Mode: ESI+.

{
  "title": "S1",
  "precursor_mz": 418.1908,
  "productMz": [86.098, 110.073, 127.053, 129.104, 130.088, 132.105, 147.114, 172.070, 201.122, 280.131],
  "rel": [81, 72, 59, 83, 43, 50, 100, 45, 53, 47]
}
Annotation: Unassigned. RT 121 s.

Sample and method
Organism or sample type: Mus musculus
Mass spectrometer: maXis 4G
This injection: extract: methanol-water (7:3); treatment: glycocholic acid gavage; material: jejunum
Study: Bile acids gavage experiment
Repository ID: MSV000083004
